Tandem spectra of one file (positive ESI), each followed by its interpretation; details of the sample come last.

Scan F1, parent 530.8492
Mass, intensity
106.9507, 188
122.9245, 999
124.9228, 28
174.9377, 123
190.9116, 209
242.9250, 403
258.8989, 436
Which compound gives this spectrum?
Likely inorganic or metal-containing ion. RT = 1.9 min

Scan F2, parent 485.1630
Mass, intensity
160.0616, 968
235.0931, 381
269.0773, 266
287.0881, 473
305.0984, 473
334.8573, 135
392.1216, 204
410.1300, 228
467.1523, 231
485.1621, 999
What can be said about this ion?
Composition C20H30NaO12+; not identified further. Another ion of the same compound would help confirm this. RT = 1.9 min

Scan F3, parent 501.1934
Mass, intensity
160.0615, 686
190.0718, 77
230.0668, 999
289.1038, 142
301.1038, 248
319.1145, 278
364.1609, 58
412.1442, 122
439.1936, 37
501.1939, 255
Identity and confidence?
Composition C21H34NaO12+; not identified further. This scan alone may not settle the call. Some main peaks are unassigned, so the spectrum may be mixed. RT = 1.9 min

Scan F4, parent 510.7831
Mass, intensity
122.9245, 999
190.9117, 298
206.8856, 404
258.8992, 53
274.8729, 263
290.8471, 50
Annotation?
Likely inorganic or metal-containing ion. RT = 1.9 min

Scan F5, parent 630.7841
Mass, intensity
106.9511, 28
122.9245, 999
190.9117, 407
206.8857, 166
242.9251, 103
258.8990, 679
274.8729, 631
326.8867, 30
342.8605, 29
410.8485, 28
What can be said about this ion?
Likely inorganic or metal-containing ion. RT = 1.9 min

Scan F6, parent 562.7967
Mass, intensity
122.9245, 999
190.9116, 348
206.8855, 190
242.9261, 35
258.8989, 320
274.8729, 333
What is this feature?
Likely inorganic or metal-containing ion. RT = 1.9 min

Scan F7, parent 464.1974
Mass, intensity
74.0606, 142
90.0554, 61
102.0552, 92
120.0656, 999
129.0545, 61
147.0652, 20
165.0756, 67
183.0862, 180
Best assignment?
Tentative formulas, best first: C16H34NO14+ (score 0.89, explains 100%). Under C16H34NO14+: assigned ions: 183.0862 C6H15O6+, 165.0756 C6H13O5+, 129.0545 C6H9O3+. RT = 1.9 min

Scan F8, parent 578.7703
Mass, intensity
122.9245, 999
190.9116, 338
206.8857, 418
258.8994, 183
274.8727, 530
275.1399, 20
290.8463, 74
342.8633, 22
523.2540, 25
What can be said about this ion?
Likely inorganic or metal-containing ion. RT = 1.9 min

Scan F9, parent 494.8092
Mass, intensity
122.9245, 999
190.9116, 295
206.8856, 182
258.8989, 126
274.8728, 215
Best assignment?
Likely inorganic or metal-containing ion. RT = 1.9 min

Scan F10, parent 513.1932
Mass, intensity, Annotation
160.0615, 623, 
263.1249, 137, C13H20NaO4+
297.1089, 178, 
303.1196, 537, C15H20NaO5+
315.1195, 509, C16H20NaO5+
333.1299, 999, C16H22NaO6+
410.1300, 636, 
477.1745, 170, 
495.1825, 579, C22H32NaO11+ (H2O lost)
513.1935, 552, C22H34NaO12+ precursor
What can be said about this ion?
Likely formula C22H34O12 ([M+Na]+, ion C22H34NaO12+). Another ion of the same compound would help confirm this. RT = 1.9 min

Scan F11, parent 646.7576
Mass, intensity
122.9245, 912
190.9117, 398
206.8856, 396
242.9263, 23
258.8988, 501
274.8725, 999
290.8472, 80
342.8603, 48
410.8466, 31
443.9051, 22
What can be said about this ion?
Likely inorganic or metal-containing ion. RT = 1.9 min

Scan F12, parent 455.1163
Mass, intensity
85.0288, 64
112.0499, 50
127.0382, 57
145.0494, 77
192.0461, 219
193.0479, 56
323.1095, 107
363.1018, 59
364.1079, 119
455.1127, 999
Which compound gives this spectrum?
Fragments with one fitting formula: 112.0499 C4H6N3O+, 85.0288 C4H5O2+. RT = 1.9 min

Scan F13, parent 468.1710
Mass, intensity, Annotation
84.0449, 71, 
128.0703, 52, 
129.0543, 80, C6H9O3+
156.0647, 73, C7H10NO3+
175.0598, 139, C7H11O5+
214.0706, 999, C9H12NO5+
286.0919, 281, C12H16NO7+
334.8679, 61, 
450.1605, 145, C18H28NO12+ (H2O lost)
468.1703, 641, C18H30NO13+ precursor
Which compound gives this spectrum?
Tentative composition C18H30NO13+. This scan alone may not settle the call. RT = 1.9 min

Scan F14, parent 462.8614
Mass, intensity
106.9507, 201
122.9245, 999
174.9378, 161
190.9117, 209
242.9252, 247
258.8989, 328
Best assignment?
Likely inorganic or metal-containing ion. RT = 1.9 min

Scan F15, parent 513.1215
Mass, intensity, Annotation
160.0615, 380, 
285.1095, 84, C15H18NaO4+
297.1092, 80, C16H18NaO4+
303.1195, 344, C15H20NaO5+
315.1196, 237, C16H20NaO5+
333.1298, 490, C16H22NaO6+
410.1303, 172, 
477.1727, 79, 
495.1824, 137, 
513.1214, 999, C20H26NaO14+ precursor
Best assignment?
Tentative composition C20H26NaO14+. Another ion of the same compound would help confirm this. RT = 1.9 min

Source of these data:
Species: Euonymus atropurpureus
MS platform: Orbitrap Fusion
Sample: setting: botanical garden, adult live plants; material: leaf
Study: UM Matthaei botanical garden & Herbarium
